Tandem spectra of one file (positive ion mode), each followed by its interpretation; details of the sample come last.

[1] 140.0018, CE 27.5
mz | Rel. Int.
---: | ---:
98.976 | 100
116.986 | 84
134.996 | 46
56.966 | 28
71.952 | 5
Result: Likely inorganic or metal-containing ion. (p = 0.80).

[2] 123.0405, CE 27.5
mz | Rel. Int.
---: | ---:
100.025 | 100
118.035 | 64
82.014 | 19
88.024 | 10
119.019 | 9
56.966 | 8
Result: Probably not a sample metabolite as such: magnesium adduct ion, MgC4H7N2O+. (p = 0.92).

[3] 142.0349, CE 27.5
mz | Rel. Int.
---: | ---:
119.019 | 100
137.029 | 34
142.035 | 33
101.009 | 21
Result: Probably not a sample metabolite as such: magnesium adduct ion, MgC4H8NO3+. (p = 0.95).

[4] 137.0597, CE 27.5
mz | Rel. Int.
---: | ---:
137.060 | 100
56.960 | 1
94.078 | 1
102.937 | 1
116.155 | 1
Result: C8H9O2+; most likely C8H8O2 as [M+H]+. No structure assigned.

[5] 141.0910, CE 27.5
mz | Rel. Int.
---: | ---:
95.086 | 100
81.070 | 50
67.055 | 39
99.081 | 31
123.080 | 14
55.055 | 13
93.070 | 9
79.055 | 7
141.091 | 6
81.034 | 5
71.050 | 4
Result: C8H13O2+; most likely C8H12O2 as [M+H]+. No structure assigned. (p = 0.79).
Annotated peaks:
141.091 = C8H13O2+ (precursor)
123.080 = C8H11O+
99.081 = C6H11O+
95.086 = C7H11+
93.070 = C7H9+
81.070 = C6H9+
81.034 = C5H5O+
79.055 = C6H7+
71.050 = C4H7O+
67.055 = C5H7+
55.055 = C4H7+

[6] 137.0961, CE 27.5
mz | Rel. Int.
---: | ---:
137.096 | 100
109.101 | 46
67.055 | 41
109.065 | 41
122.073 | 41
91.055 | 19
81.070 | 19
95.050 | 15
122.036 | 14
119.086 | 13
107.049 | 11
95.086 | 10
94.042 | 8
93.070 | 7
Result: C9H13O+; most likely C9H12O as [M+H]+. No structure assigned. (p = 0.87).
Ranked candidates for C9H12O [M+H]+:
2,4,4-trimethylcyclohexa-2,5-dien-1-one, CC1=CC(C)(C)C=CC1=O 0.22
2,3,6-Trimethylphenol, Cc1ccc(C)c(O)c1C 0.15
2,3,5-trimethylphenol, Cc1cc(C)c(C)c(O)c1 0.09
2,3,4-trimethylcyclohexa-2,5-dien-1-one, CC1=C(C)C(C)C=CC1=O 0.06
3,4,5-trimethylphenol, Cc1cc(O)cc(C)c1C 0.06
none of these 0.42
Annotated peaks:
137.096 = C9H13O+ (precursor)
122.073 = C8H10O+•
119.086 = C9H11+
109.101 = C8H13+
109.065 = C7H9O+
107.049 = C7H7O+
95.086 = C7H11+
95.050 = C6H7O+
94.042 = C6H6O+•
93.070 = C7H9+
91.055 = C7H7+
81.070 = C6H9+
67.055 = C5H7+

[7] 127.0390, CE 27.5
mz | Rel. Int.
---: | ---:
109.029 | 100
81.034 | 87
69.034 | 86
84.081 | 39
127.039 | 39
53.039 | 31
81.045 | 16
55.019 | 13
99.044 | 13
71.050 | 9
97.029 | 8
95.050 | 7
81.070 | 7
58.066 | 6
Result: Neutral losses: H2O to 109.029, CO to 99.044, CH2O2 to 81.034, C2H2O3 to 53.039. By mass alone: 109.029 C6H5O2+, 99.044 C5H7O2+, 97.029 C5H5O2+, 95.050 C6H7O+, 81.045 C4H5N2+, 81.034 C5H5O+, 71.050 C4H7O+. No formula scored well. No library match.

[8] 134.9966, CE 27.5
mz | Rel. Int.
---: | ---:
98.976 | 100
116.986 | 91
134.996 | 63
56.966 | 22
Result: Likely inorganic or metal-containing ion. (p = 0.80).

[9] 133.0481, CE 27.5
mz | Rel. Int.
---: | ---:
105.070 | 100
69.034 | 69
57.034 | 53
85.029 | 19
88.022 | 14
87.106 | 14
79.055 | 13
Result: By mass alone: 85.029 C4H5O2+. No formula scored well. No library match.

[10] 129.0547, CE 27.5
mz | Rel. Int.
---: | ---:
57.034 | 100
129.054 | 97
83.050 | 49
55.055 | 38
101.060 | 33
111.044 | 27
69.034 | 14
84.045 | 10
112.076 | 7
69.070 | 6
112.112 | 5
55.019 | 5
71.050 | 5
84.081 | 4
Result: C6H9O3+; most likely C6H8O3 as [M+H]+. No structure assigned. (p = 0.72).
Annotated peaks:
129.054 = C6H9O3+ (precursor)
111.044 = C6H7O2+
101.060 = C5H9O2+
83.050 = C5H7O+
71.050 = C4H7O+
69.034 = C4H5O+
57.034 = C3H5O+
55.055 = C4H7+
55.019 = C3H3O+

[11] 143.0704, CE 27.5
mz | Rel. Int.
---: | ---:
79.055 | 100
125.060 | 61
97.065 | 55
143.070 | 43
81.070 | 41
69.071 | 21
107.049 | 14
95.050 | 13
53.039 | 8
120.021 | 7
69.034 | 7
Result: C7H11O3+; most likely C7H10O3 as [M+H]+. No structure assigned. (p = 0.80).
Annotated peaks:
143.070 = C7H11O3+ (precursor)
125.060 = C7H9O2+
107.049 = C7H7O+
97.065 = C6H9O+
95.050 = C6H7O+
81.070 = C6H9+
79.055 = C6H7+
69.071 = C5H9+
69.034 = C4H5O+
53.039 = C4H5+

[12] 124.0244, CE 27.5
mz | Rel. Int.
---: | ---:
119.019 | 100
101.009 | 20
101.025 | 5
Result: Probably not a sample metabolite as such: magnesium adduct ion, MgC4H6NO2+. (p = 0.91).

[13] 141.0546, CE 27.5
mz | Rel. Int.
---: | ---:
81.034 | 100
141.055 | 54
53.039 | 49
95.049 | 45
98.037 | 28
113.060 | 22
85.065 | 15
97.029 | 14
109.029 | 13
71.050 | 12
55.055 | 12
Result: C7H9O3+; most likely C7H8O3 as [M+H]+. No structure assigned. (p = 0.71).
Ranked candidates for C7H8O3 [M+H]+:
COCc1ccc(C=O)o1 0.20
4-methoxycyclohex-4-ene-1,2-dione, COC1=CCC(=O)C(=O)C1 0.04
4-methoxycyclohex-4-ene-1,3-dione, COC1=CCC(=O)CC1=O 0.03
none of these 0.73
Annotated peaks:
141.055 = C7H9O3+ (precursor)
113.060 = C6H9O2+
109.029 = C6H5O2+
97.029 = C5H5O2+
95.049 = C6H7O+
85.065 = C5H9O+
81.034 = C5H5O+
71.050 = C4H7O+
55.055 = C4H7+
53.039 = C4H5+

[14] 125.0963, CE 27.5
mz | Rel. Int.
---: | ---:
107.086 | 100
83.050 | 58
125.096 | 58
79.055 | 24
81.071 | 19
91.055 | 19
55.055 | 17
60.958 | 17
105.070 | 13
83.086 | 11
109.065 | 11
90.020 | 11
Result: C8H13O+; most likely C8H12O as [M+H]+. No structure assigned. (p = 0.76).
Ranked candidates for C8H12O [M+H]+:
2,4-dimethylcyclohex-2-en-1-one, CC1=CC(C)CCC1=O 0.11
3,4-dimethylcyclohex-2-en-1-one, CC1=CC(=O)CCC1C 0.07
1-(5-methylcyclopenten-1-yl)ethanone, CC(=O)C1=CCCC1C 0.03
2,3-Dimethyl-2-cyclohexen-1-one, CC1=C(C)C(=O)CCC1 0.03
none of these 0.76
Annotated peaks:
125.096 = C8H13O+ (precursor)
109.065 = C7H9O+
107.086 = C8H11+
91.055 = C7H7+
83.086 = C6H11+
83.050 = C5H7O+
81.071 = C6H9+
79.055 = C6H7+
55.055 = C4H7+

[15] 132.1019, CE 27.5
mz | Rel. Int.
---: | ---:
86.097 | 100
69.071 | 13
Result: [M+H]+ of C6H13NO2; a weak lead is Isoleucine, CCC(C)C(N)C(=O)O or something close to it. Class: Carboxylic acids and derivatives. (p = 0.53).
Ranked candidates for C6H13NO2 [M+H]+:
Isoleucine, CCC(C)C(N)C(=O)O 0.53
Leucine, CC(C)CC(N)C(=O)O 0.09
Norleucine, CCCCC(N)C(=O)O 0.03
none of these 0.35
Annotated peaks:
86.097 = C5H12N+
69.071 = C5H9+

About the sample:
Organism listed for the study: Crataegus pinnatifida
Acquired on: Q Exactive
Dataset: Reference metabolome of Crataegus pinnatifida, several tissues, redundant spectra removed
